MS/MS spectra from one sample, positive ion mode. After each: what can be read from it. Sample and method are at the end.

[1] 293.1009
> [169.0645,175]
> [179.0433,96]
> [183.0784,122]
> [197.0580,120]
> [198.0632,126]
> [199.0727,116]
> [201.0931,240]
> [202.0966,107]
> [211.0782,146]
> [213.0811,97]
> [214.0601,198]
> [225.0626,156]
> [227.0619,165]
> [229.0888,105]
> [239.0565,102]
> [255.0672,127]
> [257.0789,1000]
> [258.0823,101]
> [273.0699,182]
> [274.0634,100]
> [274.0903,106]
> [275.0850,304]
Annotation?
Tentatively Altenuene, COc1cc(O)c2c(c1)C1=CC(O)C(O)CC1(C)OC2=O (C15H16O6, [M+H]+). It comes off at 2.8 min.

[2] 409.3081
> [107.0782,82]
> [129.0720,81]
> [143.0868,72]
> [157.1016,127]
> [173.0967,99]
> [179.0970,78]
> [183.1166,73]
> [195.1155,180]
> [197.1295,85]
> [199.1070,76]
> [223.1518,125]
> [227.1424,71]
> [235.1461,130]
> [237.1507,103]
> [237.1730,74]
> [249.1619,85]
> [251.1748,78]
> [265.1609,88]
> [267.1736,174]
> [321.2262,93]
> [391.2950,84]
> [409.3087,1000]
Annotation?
Ion formula probably C28H41O2+. The call may need more than this one scan. (p = 0.63). It comes off at 7.5 min.
Peak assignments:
409.3087: C28H41O2+ precursor
391.2950: C28H39O+ (loss of H2O)
267.1736: C19H23O+
265.1609: C19H21O+
249.1619: C19H21+
235.1461: C18H19+
227.1424: C16H19O+
195.1155: C15H15+
183.1166: C14H15+
173.0967: C12H13O+
157.1016: C12H13+
143.0868: C11H11+

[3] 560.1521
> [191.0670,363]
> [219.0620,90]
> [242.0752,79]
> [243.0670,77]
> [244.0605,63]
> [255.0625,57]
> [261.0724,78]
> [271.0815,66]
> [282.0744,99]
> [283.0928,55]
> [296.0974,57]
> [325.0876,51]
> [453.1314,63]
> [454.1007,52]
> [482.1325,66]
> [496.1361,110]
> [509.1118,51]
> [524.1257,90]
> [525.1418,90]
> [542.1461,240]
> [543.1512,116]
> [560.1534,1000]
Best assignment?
Precursor loses H2O to 542.1461, CH2O2 + H2O to 496.1361. Candidate ion formulas, none certain: C28H27NNaO10+ (100% of fragment height). It comes off at 5.6 min.

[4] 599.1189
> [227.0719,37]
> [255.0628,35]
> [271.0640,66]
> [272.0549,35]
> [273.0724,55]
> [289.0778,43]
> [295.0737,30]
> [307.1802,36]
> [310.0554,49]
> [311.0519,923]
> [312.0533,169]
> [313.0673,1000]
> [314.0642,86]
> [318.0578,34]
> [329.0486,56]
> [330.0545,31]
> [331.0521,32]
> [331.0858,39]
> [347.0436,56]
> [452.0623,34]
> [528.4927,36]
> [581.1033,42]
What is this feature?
Candidate ion formulas, none certain: C18H32O20P+ (93% of fragment height). It comes off at 3.4 min.

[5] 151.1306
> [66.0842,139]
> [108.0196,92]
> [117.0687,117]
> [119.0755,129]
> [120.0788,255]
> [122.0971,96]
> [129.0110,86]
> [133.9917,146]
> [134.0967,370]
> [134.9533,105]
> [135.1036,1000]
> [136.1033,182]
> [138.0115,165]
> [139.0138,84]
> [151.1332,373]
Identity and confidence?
No confident match or formula. It comes off at 5.1 min.

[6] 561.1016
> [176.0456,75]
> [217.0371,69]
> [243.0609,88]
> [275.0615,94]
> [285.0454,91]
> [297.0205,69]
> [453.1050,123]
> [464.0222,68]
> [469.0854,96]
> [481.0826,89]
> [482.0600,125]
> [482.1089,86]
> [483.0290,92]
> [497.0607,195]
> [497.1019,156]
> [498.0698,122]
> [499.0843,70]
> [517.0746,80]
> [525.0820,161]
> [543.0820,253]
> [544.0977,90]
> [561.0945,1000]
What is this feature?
Precursor loses 2 H2O to 525.0820. It comes off at 4.2 min.

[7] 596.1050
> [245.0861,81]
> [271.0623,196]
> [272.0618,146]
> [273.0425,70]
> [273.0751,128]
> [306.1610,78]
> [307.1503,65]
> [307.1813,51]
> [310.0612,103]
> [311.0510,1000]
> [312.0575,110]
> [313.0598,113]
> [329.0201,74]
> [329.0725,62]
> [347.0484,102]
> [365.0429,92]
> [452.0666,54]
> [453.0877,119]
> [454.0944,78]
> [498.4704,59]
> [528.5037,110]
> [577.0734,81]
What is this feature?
Candidate ion formulas, none certain: C28H22NO14+ (88% of fragment height). It comes off at 3.4 min.

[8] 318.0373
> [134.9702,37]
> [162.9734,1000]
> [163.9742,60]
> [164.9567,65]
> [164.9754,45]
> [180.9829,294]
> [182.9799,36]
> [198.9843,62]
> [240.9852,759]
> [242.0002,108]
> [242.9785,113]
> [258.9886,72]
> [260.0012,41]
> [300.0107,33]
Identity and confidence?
Likely inorganic or metal-containing ion. (p = 0.80). It comes off at 4.4 min.

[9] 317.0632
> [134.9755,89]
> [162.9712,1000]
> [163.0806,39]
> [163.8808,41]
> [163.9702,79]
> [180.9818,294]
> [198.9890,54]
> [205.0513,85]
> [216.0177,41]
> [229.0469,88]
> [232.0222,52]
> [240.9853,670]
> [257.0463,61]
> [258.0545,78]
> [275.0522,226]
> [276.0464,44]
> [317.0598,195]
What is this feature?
Likely inorganic or metal-containing ion. (p = 0.80). It comes off at 4.0 min.

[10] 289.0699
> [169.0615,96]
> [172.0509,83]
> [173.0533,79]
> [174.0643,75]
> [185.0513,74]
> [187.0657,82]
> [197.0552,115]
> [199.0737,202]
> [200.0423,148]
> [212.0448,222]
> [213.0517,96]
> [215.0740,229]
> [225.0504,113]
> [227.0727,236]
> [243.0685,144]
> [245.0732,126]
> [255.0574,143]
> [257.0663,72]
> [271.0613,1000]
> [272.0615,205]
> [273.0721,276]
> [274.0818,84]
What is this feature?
Precursor loses H2O to 271.0613. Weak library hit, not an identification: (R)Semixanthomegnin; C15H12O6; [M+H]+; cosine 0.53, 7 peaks. It comes off at 2.9 min.

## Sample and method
Study organism: Fungi
Acquired on: maXis
Study design: A collection of fungal isolates from varied environments profiled by LC-MS on a maXis instrument for the GNPS platform.
Sample metadata: method: maXis
Project: Fungi Collection
